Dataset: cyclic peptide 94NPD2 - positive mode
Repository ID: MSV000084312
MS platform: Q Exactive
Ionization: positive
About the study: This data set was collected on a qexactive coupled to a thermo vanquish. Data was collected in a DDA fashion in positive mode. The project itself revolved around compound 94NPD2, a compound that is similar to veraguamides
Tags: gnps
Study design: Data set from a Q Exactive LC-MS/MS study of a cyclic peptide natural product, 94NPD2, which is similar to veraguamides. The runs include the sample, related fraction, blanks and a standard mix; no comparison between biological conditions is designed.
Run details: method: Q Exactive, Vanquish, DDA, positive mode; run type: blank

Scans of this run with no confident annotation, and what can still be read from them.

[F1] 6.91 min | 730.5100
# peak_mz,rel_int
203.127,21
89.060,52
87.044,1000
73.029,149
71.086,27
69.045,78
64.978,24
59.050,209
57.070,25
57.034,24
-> By mass alone: 89.060 C4H9O2+, 87.044 C4H7O2+, 73.029 C3H5O2+, 69.045 C3H5N2+, 59.050 C3H7O+. No formula scored well. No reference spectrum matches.

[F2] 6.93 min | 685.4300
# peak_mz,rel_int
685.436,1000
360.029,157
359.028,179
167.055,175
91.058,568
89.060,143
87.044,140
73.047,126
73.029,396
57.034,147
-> Likely siloxane background ion. This scan alone may not settle the call.

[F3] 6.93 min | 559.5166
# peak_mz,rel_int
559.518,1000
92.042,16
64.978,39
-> The ion is C34H68N2NaO2+. This ion alone may not settle the call.

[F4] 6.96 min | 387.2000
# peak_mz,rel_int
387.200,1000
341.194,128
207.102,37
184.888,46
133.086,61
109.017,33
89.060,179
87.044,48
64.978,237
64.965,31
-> Ion C17H32NaO8+, likely [M+Na]+ of C17H32O8; structure open. This ion alone may not settle the call.
Peak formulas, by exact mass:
- m/z 87.044 C4H7O2+
- m/z 89.060 C4H9O2+
- m/z 133.086 C6H13O3+
- m/z 341.194 C16H30NaO6+
- m/z 387.200 precursor

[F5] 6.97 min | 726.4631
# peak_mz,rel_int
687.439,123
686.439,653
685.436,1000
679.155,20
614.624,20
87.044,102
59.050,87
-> By mass alone: 87.044 C4H7O2+, 59.050 C3H7O+. Formula candidates: C35H68NO14+ (86% of fragment height); C42H64NO9+ (86% of fragment height). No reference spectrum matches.

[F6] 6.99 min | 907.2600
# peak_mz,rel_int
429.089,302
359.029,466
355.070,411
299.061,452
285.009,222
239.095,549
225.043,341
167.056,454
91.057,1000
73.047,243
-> Likely siloxane background ion.

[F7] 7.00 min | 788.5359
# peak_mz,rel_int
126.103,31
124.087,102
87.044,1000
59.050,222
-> By mass alone: 87.044 C4H7O2+, 59.050 C3H7O+. No formula scored well. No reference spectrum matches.

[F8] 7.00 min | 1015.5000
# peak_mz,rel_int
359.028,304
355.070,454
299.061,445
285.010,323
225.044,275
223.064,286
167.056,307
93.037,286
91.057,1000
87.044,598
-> Likely siloxane background ion.

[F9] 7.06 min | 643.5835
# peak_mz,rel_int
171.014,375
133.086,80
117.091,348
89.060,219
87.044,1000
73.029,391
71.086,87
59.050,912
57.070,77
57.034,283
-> By mass alone: 89.060 C4H9O2+, 87.044 C4H7O2+, 73.029 C3H5O2+, 71.086 C5H11+, 59.050 C3H7O+, 57.070 C4H9+, 57.034 C3H5O+. Often a marker: 89.060 (polyethylene glycol unit); isomers are possible. No formula scored well. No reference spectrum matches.

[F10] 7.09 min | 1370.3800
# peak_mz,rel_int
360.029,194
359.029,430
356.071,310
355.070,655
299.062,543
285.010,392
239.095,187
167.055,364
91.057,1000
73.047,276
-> Likely siloxane background ion.

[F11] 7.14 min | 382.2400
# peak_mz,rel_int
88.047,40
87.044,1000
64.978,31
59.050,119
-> Formula candidates: C24H32NO3+ (76% of fragment height). Top candidate: [M+H]+ of C24H31NO3. If C24H32NO3+: fragments: 87.044 C4H7O2+, 59.050 C3H7O+. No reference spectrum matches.

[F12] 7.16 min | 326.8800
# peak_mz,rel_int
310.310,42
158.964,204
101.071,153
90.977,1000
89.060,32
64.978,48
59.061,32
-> Likely inorganic or metal-containing ion.

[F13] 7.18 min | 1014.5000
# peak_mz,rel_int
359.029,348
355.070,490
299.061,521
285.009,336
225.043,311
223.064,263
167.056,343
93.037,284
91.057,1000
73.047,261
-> Likely siloxane background ion.

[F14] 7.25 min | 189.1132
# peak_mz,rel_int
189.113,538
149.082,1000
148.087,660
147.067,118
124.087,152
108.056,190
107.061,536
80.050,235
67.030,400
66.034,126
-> Ion formula probably C10H13N4+.
Peak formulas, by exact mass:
- m/z 66.034 C4H4N+
- m/z 67.030 C3H3N2+
- m/z 80.050 C5H6N+
- m/z 107.061 C6H7N2+
- m/z 108.056 C5H6N3+
- m/z 124.087 C6H10N3+
- m/z 147.067 C7H7N4+
- m/z 148.087 C8H10N3+
- m/z 149.082 C7H9N4+
- m/z 189.113 precursor

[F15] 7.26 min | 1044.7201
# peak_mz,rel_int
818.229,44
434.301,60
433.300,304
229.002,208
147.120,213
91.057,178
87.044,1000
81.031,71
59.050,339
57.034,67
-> By mass alone: 87.044 C4H7O2+, 59.050 C3H7O+, 57.034 C3H5O+. No formula scored well. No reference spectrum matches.

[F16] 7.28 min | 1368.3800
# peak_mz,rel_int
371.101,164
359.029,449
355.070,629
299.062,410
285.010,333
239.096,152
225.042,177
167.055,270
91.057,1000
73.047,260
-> Likely siloxane background ion.

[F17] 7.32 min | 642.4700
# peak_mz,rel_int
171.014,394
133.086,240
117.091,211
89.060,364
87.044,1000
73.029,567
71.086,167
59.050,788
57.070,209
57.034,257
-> By mass alone: 89.060 C4H9O2+, 87.044 C4H7O2+, 73.029 C3H5O2+, 71.086 C5H11+, 59.050 C3H7O+, 57.070 C4H9+, 57.034 C3H5O+. Often a marker: 89.060 (polyethylene glycol unit); isomers are possible. No formula scored well. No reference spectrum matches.

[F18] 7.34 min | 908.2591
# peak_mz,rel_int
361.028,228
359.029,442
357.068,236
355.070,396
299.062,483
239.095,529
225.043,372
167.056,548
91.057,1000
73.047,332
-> Likely siloxane background ion.

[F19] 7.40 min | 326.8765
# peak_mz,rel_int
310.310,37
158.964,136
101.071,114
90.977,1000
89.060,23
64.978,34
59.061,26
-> Likely salt cluster ion: C2H6O6Cl2Na4K+.

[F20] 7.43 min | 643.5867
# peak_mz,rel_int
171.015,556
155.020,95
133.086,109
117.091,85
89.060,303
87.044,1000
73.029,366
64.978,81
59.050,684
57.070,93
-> By mass alone: 89.060 C4H9O2+, 87.044 C4H7O2+, 73.029 C3H5O2+, 59.050 C3H7O+, 57.070 C4H9+. Often a marker: 89.060 (polyethylene glycol unit); isomers are possible. No formula scored well. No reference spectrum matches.

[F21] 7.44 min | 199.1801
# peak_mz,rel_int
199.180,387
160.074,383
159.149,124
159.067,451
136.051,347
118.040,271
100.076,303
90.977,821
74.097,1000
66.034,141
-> Ion C11H23N2O+, likely [M+H]+ of C11H22N2O; structure open. Some main peaks are unassigned, so the spectrum may be mixed.

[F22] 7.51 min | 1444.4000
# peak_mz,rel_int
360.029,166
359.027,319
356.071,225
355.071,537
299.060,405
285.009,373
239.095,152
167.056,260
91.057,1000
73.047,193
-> Likely siloxane background ion.

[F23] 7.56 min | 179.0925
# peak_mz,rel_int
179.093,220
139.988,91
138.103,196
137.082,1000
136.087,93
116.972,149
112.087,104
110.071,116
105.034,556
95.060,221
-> Ion C8H11N4O+, likely [M+H]+ of C8H10N4O; structure open.
Peak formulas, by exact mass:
- m/z 95.060 C5H7N2+
- m/z 110.071 C5H8N3+
- m/z 112.087 C5H10N3+
- m/z 136.087 C7H10N3+
- m/z 137.082 C6H9N4+
- m/z 179.093 precursor

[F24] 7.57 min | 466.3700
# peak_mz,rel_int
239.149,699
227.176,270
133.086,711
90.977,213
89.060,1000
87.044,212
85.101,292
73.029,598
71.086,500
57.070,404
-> Ion C24H52NO7+, likely [M+NH4]+ of C24H48O7; structure open.
Peak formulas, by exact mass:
- m/z 57.070 C4H9+
- m/z 71.086 C5H11+
- m/z 73.029 C3H5O2+
- m/z 85.101 C6H13+
- m/z 87.044 C4H7O2+
- m/z 239.149 C10H23O6+
Chance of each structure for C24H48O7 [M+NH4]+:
- 0.07 CCCCCCCCCCCCCC(=O)OCCOCCOCCOCCOCCO
- 0.07 CCCCCCCCCCCCCOCCOCCOCCOCCOCCOC=O (in silico)
- 0.04 CCCCCCCCCCCCOCCOCCOCCOCCOCCOC(C)=O
- 0.82 none of these

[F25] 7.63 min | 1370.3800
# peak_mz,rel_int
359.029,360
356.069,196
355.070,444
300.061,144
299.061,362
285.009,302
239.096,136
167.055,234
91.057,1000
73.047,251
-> Likely siloxane background ion.

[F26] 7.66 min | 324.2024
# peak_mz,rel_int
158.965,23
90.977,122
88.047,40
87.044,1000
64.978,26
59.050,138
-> Ion C14H30NO7+, likely [M+NH4]+ of C14H26O7; structure open.
Peak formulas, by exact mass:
- m/z 59.050 C3H7O+
- m/z 87.044 C4H7O2+

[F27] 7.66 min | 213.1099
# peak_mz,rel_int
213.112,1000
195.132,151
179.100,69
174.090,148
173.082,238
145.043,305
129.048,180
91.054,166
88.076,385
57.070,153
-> By mass alone: 88.076 C4H10NO+, 57.070 C4H9+. No formula scored well. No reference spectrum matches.

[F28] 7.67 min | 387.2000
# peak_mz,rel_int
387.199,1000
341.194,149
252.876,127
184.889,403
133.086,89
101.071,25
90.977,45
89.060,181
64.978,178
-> Losses from the precursor: CH2O2 to 341.194. By mass alone: 101.071 C4H9N2O+, 89.060 C4H9O2+. Often a marker: 89.060 (polyethylene glycol unit); isomers are possible. No formula scored well. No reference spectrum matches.

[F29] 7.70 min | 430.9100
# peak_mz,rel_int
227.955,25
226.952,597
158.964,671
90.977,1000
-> Likely inorganic or metal-containing ion.

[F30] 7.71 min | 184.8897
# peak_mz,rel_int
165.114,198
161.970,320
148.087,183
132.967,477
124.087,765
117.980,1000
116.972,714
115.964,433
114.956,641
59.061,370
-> Likely inorganic or metal-containing ion.
